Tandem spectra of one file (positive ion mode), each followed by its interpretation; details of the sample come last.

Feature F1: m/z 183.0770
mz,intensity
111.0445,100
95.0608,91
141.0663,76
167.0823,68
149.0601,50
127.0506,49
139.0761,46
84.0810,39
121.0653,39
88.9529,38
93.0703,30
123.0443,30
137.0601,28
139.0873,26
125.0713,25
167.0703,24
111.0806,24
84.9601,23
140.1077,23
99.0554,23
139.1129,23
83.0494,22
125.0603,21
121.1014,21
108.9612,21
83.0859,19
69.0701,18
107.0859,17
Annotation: Tentative composition C8H11N2O3+. (p = 0.72). Eluted at 319 s.
Assigned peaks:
69.0701 = C5H9+ (C3H2N2O3 lost)
83.0494 = C5H7O+ (C3H4N2O2 lost)
83.0859 = C6H11+ (C2N2O3 lost)
84.0810 = C5H10N+ (C3HNO3 lost)
93.0703 = C7H9+ (CH2N2O3 lost)
95.0608 = C5H7N2+ (C3H4O3 lost)
99.0554 = C4H7N2O+ (C4H4O2 lost)
111.0445 = C6H7O2+ (C2H4N2O lost)
111.0806 = C7H11O+ (CN2O2 lost)
123.0443 = C7H7O2+ (CH4N2O lost)
125.0603 = C7H9O2+ (CH2N2O lost)
125.0713 = C6H9N2O+ (C2H2O2 lost)
127.0506 = C5H7N2O2+ (C3H4O lost)
139.0873 = C7H11N2O+ (CO2 lost)
141.0663 = C6H9N2O2+ (C2H2O lost)

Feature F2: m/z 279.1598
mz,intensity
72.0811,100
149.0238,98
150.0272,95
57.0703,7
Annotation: The ion is C16H23O4+. Much of the strong signal is not assigned to this ion. Eluted at 322 s.

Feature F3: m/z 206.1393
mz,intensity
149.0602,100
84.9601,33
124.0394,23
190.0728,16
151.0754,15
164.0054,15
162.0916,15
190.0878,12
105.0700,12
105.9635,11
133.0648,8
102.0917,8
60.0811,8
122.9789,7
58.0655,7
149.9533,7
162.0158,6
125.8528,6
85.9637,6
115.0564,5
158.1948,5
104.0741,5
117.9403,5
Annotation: Tentative composition C9H20NO4+. This scan alone may not settle the call. Much of the strong signal is not assigned to this ion. Eluted at 327 s.

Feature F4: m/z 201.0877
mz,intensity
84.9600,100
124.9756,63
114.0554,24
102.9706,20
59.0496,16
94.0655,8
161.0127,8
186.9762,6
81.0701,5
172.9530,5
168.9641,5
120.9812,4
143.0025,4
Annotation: The ion is C8H13N2O4+. This scan alone may not settle the call. Much of the strong signal is not assigned to this ion. Eluted at 328 s.

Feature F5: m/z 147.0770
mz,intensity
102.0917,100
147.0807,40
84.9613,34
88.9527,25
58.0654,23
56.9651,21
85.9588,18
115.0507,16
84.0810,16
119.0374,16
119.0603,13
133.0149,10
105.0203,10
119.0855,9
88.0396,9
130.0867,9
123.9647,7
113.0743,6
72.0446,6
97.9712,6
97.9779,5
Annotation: Tentative composition C5H11N2O3+. Eluted at 328 s.

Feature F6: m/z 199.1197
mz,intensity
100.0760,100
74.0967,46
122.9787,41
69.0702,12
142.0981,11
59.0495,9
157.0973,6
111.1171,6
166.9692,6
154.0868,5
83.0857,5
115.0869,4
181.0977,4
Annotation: C8H15N4O2+; most likely C8H14N4O2 as [M+H]+. No structure assigned. (p = 0.85). Eluted at 332 s.
Assigned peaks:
59.0495 = C3H7O+ (C5H8N4O lost)
69.0702 = C5H9+ (C3H6N4O2 lost)
74.0967 = C4H12N+ (C4H3N3O2 lost)
83.0857 = C6H11+ (C2H4N4O2 lost)
100.0760 = C5H10NO+ (C3H5N3O lost)
115.0869 = C5H11N2O+ (C3H4N2O lost)
142.0981 = C6H12N3O+ (C2H3NO lost)
157.0973 = C7H13N2O2+ (CH2N2 lost)

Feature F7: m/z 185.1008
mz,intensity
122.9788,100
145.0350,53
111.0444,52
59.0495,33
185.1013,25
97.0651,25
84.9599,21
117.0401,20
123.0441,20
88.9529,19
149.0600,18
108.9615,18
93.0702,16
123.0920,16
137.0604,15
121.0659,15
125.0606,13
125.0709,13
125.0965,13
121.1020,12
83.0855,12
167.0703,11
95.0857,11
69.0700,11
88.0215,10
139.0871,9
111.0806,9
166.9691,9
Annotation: Tentative composition C9H14NO3+. The selected precursor is its M+1 isotope peak. Eluted at 332 s.

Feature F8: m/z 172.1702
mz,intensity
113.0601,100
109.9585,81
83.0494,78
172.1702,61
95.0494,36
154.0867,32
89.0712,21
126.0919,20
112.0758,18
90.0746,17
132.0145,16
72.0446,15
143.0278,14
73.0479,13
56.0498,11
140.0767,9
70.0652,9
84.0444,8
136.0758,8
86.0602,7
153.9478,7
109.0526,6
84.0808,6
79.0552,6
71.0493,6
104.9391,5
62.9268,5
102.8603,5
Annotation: Tentative composition C10H22NO+. This scan alone may not settle the call. Much of the strong signal is not assigned to this ion. Eluted at 333 s.

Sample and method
Mass spectrometer: Q Exactive
Preparation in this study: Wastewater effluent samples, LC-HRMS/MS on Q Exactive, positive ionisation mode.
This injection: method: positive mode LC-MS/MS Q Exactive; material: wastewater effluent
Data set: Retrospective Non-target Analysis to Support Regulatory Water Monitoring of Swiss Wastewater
